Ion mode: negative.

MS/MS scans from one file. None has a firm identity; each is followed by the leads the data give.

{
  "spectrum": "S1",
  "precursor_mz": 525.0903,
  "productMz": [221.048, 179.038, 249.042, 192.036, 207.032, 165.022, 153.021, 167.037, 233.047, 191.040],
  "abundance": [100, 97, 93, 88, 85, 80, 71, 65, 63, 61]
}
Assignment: Tentative composition C26H20Cl2FN4O3-.

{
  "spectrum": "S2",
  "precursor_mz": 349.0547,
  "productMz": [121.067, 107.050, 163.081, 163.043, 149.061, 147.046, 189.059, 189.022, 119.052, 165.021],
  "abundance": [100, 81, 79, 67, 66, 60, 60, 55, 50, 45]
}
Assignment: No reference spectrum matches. No confident formula. Small ions: 107.050 C7H7O-.

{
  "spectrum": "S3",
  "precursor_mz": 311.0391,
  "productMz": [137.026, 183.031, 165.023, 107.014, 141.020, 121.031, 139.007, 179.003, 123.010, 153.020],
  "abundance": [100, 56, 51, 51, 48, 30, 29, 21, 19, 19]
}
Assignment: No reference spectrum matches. No confident formula. Small ions: 141.020 C6H5O4-.

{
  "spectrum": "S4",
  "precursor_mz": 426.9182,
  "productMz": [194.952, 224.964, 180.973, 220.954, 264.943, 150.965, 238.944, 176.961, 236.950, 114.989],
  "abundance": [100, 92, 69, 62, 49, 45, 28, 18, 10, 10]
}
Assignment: Likely inorganic or metal-containing ion.

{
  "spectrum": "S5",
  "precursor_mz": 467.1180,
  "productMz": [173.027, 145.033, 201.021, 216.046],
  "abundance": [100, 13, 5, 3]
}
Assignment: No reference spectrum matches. Tentative formulas, best first: C26H19N4O3S- (100% of fragment height).

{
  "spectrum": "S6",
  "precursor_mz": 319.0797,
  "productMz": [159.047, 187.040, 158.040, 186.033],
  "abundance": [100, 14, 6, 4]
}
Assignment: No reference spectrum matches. Tentative formulas, best first: C17H13F2O4- (90% of fragment height).

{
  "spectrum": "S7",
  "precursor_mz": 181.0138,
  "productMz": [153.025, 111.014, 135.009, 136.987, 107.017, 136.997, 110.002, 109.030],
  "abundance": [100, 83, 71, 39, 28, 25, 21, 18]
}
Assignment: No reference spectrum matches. No confident formula. Mass differences fit CH2O2 to 135.009. Small ions: 109.030 C6H5O2-.
